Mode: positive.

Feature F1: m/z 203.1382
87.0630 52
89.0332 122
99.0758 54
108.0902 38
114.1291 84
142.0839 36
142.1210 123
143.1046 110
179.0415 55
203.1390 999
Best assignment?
Ion formula probably C9H19N2O3+. This scan alone may not settle the call. tR 127 s.

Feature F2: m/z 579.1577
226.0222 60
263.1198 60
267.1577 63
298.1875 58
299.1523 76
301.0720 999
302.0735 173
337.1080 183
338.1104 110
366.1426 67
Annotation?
Ranked ion formulas (unconfirmed): C27H28N2NaO11+, score 0.13. tR 133 s.

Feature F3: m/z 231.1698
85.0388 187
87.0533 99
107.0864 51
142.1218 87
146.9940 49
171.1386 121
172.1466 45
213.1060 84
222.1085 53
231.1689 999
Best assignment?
Ion formula probably C11H23N2O3+. This spectrum alone may not be enough to confirm it. tR 185 s.

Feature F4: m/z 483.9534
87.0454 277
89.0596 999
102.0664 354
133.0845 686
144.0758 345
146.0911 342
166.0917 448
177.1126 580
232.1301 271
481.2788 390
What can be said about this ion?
Fragments with one fitting formula: 144.0758 C5H10N3O2+, 89.0596 C4H9O2+. Commonly read as 89.0596 (polyethylene glycol unit), though other structures fit. tR 217 s.

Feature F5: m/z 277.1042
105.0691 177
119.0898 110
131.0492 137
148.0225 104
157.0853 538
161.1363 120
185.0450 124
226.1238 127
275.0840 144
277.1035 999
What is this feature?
Fragments with one fitting formula: 105.0691 C8H9+. tR 250 s.

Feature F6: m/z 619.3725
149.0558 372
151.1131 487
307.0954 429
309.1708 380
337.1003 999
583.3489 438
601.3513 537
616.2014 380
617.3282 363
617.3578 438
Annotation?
Neutral losses: 2 H2O to 583.3489. tR 290 s.

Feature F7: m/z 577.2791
233.0785 94
261.1109 821 C15H17O4+
311.0900 95 C18H15O5+
311.1281 971 C19H19O4+
313.1216 171 C22H17O2+
337.1064 999 C20H17O5+
338.1076 115
365.1359 125 C22H21O5+
366.1408 113
575.3121 146
What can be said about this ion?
Ion formula probably C34H41O8+. Confidence 0.60. tR 313 s.

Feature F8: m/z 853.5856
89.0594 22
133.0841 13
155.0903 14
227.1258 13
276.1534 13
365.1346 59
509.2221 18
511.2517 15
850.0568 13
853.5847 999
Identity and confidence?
Fragments with one fitting formula: 89.0594 C4H9O2+. Commonly read as 89.0594 (polyethylene glycol unit), though other structures fit. tR 361 s.

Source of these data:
Organism: Homo sapiens
Acquired on: maXis
Preparation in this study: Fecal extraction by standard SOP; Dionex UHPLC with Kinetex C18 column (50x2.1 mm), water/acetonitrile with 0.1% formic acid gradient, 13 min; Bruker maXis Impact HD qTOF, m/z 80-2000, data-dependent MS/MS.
Material: feces
Dataset: Danone fermentation study
Tags: fecal, fermentation, fermented foods
